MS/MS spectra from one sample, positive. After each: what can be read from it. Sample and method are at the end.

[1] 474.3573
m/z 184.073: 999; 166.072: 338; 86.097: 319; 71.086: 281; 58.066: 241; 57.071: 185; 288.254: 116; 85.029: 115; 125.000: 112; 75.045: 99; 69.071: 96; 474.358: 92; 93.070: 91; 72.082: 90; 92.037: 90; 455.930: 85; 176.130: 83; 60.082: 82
Low-mass fragments fit 93.070 C7H9+, 86.097 C5H12N+, 85.029 C4H5O2+, 75.045 C3H7O2+, 72.082 C4H10N+, 71.086 C5H11+, 69.071 C5H9+, 60.082 C3H10N+, 58.066 C3H8N+. Formula: undetermined. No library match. Retention 16.5 min.

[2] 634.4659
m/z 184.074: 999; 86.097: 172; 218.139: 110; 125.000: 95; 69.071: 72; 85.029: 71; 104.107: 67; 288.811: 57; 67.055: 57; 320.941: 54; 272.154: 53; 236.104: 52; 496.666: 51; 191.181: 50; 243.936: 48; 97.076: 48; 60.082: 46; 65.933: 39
Low-mass fragments fit 104.107 C5H14NO+, 86.097 C5H12N+, 85.029 C4H5O2+, 69.071 C5H9+, 67.055 C5H7+. Formula: undetermined. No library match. Retention 16.6 min.

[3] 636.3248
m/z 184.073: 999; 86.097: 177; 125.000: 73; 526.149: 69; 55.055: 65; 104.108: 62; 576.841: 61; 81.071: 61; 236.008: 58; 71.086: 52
Low-mass fragments fit 104.108 C5H14NO+, 86.097 C5H12N+, 81.071 C6H9+, 71.086 C5H11+, 55.055 C4H7+. Tentative formulas, best first: C33H47N3NaO8+ 0.18. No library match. Retention 16.6 min.

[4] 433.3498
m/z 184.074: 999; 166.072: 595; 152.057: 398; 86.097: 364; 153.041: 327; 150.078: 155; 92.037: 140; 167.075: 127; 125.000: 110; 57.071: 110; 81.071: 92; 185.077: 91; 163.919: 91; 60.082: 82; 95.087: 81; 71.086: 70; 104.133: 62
Low-mass fragments fit 86.097 C5H12N+, 81.071 C6H9+. Formula: undetermined. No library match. Retention 16.6 min.

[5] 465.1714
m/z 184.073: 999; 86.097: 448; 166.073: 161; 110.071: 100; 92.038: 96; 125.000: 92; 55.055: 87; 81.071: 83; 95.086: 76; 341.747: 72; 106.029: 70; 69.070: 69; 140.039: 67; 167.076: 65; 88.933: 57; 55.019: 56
Low-mass fragments fit 166.073 C6H8N5O+, 110.071 C5H8N3+, 95.086 C7H11+, 86.097 C5H12N+, 81.071 C6H9+, 69.070 C5H9+. Formula: undetermined. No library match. Retention 16.6 min.

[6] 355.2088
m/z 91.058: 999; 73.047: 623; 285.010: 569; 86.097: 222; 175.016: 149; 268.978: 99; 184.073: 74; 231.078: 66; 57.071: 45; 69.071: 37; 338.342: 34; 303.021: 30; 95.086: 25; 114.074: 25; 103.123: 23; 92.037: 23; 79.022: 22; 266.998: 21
Reads as siloxane background ion. Estimated probability 0.95. Retention 16.6 min.

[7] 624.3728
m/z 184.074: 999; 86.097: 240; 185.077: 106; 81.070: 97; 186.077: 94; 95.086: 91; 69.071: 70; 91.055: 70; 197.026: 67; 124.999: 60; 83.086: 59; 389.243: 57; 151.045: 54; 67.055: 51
Low-mass fragments fit 95.086 C7H11+, 91.055 C7H7+, 86.097 C5H12N+, 83.086 C6H11+, 81.070 C6H9+, 69.071 C5H9+, 67.055 C5H7+. Formula: undetermined. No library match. Retention 16.7 min.

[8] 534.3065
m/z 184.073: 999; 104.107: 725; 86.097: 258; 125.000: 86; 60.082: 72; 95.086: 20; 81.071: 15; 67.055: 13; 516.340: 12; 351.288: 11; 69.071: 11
Low-mass fragments fit 104.107 C5H14NO+, 86.097 C5H12N+, 60.082 C3H10N+. Commonly read as 104.107 (choline), though other structures fit. Formula: undetermined. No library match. Retention 16.7 min.

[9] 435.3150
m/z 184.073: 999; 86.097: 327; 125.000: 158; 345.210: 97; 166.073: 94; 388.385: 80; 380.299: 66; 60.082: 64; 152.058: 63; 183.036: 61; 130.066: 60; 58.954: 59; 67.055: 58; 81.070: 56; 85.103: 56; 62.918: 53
Low-mass fragments fit 86.097 C5H12N+, 81.070 C6H9+, 67.055 C5H7+. Formula: undetermined. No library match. Retention 16.7 min.

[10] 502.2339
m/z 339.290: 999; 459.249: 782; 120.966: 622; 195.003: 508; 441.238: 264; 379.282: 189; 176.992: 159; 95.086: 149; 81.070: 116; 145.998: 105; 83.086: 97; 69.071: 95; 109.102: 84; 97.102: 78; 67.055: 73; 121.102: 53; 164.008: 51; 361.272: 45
Low-mass fragments fit 121.102 C9H13+, 109.102 C8H13+, 97.102 C7H13+, 95.086 C7H11+, 83.086 C6H11+, 81.070 C6H9+, 69.071 C5H9+, 67.055 C5H7+. Formula: undetermined. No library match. Retention 16.8 min.

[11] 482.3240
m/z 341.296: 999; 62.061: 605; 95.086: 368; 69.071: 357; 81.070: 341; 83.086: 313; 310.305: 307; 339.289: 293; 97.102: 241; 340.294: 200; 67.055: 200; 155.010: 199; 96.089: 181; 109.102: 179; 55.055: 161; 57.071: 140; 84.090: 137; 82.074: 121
Low-mass fragments fit 109.102 C8H13+, 97.102 C7H13+, 95.086 C7H11+, 83.086 C6H11+, 81.070 C6H9+, 69.071 C5H9+, 67.055 C5H7+, 62.061 C2H8NO+, 57.071 C4H9+. Formula: undetermined. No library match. Retention 16.8 min.

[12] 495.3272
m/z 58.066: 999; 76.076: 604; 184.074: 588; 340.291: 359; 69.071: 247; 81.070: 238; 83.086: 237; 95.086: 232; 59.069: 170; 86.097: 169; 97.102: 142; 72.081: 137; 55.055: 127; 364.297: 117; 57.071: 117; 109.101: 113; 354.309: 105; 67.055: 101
Losses from the precursor: C2H8NO4P to 354.309. Low-mass fragments fit 109.101 C8H13+, 97.102 C7H13+, 95.086 C7H11+, 86.097 C5H12N+, 83.086 C6H11+, 81.070 C6H9+, 76.076 C3H10NO+, 72.081 C4H10N+, 69.071 C5H9+, 67.055 C5H7+, 55.055 C4H7+. Formula: undetermined. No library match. Retention 16.8 min.

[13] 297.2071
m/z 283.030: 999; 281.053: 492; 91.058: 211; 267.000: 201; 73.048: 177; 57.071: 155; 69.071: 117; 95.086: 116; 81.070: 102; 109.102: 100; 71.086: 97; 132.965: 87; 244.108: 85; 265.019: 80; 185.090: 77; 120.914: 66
Low-mass fragments fit 109.102 C8H13+, 95.086 C7H11+, 81.070 C6H9+, 71.086 C5H11+, 69.071 C5H9+, 57.071 C4H9+. Formula: undetermined. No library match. Retention 16.8 min.

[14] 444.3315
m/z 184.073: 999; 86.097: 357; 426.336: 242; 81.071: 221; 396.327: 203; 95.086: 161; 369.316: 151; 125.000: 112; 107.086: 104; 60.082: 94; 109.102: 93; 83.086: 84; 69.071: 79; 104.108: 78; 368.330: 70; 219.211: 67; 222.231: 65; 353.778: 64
Low-mass fragments fit 109.102 C8H13+, 107.086 C8H11+, 104.108 C5H14NO+, 95.086 C7H11+, 86.097 C5H12N+, 83.086 C6H11+, 81.071 C6H9+, 69.071 C5H9+. Formula: undetermined. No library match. Retention 16.8 min.

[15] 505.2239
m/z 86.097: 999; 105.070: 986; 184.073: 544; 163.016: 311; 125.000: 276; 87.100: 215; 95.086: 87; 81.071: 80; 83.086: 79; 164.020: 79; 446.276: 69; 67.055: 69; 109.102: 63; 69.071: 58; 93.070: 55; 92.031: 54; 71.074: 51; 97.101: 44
Low-mass fragments fit 109.102 C8H13+, 105.070 C8H9+, 95.086 C7H11+, 93.070 C7H9+, 86.097 C5H12N+, 83.086 C6H11+, 81.071 C6H9+, 69.071 C5H9+. Formula: undetermined. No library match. Retention 16.9 min.

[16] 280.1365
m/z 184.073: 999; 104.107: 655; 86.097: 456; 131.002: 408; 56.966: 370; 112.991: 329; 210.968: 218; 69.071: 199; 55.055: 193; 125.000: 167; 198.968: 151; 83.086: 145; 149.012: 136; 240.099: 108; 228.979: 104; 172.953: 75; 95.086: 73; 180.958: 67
Low-mass fragments fit 104.107 C5H14NO+, 95.086 C7H11+, 86.097 C5H12N+, 83.086 C6H11+, 69.071 C5H9+. Commonly read as 104.107 (choline), though other structures fit. Formula: undetermined. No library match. Retention 16.9 min.

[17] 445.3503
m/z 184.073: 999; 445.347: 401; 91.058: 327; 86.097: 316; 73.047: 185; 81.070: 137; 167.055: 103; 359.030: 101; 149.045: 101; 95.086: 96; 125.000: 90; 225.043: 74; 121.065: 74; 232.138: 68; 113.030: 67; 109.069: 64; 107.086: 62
Low-mass fragments fit 149.045 C5H9O5+, 121.065 C8H9O+, 107.086 C8H11+, 95.086 C7H11+, 86.097 C5H12N+, 81.070 C6H9+. Formula: undetermined. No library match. Retention 16.9 min.

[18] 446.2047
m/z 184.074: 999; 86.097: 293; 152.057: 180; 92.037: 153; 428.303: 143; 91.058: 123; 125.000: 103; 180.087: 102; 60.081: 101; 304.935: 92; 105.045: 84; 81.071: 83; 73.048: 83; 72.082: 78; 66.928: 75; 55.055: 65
Low-mass fragments fit 105.045 C6H5N2+, 86.097 C5H12N+, 81.071 C6H9+, 72.082 C4H10N+, 60.081 C3H10N+. Formula: undetermined. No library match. Retention 16.9 min.

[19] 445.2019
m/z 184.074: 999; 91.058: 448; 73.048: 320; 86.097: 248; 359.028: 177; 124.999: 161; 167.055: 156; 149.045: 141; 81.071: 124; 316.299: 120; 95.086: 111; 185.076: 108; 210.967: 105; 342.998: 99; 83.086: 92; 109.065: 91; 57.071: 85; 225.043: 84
Low-mass fragments fit 149.045 C5H9O5+, 109.065 C7H9O+, 95.086 C7H11+, 86.097 C5H12N+, 83.086 C6H11+, 81.071 C6H9+. Formula: undetermined. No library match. Retention 16.9 min.

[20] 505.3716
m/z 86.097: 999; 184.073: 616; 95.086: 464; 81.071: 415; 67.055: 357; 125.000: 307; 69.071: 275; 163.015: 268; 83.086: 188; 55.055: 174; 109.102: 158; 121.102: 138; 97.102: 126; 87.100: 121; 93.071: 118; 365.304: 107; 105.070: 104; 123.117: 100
Low-mass fragments fit 123.117 C9H15+, 121.102 C9H13+, 109.102 C8H13+, 105.070 C8H9+, 97.102 C7H13+, 95.086 C7H11+, 93.071 C7H9+, 86.097 C5H12N+, 83.086 C6H11+, 81.071 C6H9+, 69.071 C5H9+, 67.055 C5H7+, 55.055 C4H7+. Formula: undetermined. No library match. Retention 16.9 min.

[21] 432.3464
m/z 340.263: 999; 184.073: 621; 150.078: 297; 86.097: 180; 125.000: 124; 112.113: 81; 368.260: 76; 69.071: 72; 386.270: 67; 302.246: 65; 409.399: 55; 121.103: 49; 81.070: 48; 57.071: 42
Low-mass fragments fit 150.078 C6H8N5+, 112.113 C7H14N+, 86.097 C5H12N+, 69.071 C5H9+. Formula: undetermined. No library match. Retention 17.0 min.

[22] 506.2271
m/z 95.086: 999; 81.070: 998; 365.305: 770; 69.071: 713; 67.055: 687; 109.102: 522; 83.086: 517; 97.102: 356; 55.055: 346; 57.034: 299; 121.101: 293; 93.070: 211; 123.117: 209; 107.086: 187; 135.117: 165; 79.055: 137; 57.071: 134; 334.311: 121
Low-mass fragments fit 135.117 C10H15+, 123.117 C9H15+, 121.101 C9H13+, 109.102 C8H13+, 107.086 C8H11+, 97.102 C7H13+, 95.086 C7H11+, 93.070 C7H9+, 83.086 C6H11+, 81.070 C6H9+, 79.055 C6H7+, 69.071 C5H9+, 67.055 C5H7+. Formula: undetermined. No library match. Retention 17.0 min.

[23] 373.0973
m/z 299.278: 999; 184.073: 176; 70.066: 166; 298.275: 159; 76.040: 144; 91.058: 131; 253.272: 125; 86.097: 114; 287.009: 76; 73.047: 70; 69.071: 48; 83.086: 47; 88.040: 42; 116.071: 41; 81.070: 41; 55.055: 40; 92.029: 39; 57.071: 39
Reads as siloxane background ion. This scan alone may not settle the call. Estimated probability 0.93. Retention 17.0 min.

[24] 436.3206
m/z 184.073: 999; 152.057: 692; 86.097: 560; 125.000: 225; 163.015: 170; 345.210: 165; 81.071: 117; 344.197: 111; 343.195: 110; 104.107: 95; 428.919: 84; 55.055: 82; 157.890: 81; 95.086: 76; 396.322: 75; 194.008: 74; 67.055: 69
Low-mass fragments fit 104.107 C5H14NO+, 95.086 C7H11+, 86.097 C5H12N+, 81.071 C6H9+, 67.055 C5H7+, 55.055 C4H7+. Formula: undetermined. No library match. Retention 17.1 min.

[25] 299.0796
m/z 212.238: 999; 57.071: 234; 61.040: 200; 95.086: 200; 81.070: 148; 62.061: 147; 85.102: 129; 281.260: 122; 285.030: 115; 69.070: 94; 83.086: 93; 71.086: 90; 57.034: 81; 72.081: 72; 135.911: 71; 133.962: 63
Low-mass fragments fit 95.086 C7H11+, 85.102 C6H13+, 83.086 C6H11+, 81.070 C6H9+, 72.081 C4H10N+, 71.086 C5H11+, 69.070 C5H9+, 57.071 C4H9+. Formula: undetermined. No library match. Retention 17.1 min.

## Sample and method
Source: Caenorhabditis elegans
Mass spectrometer: Q Exactive HF
This injection: material: worm body (endo-metabolome); method: MS2 acquisition: prm; genotype: wild type (N2)
Project: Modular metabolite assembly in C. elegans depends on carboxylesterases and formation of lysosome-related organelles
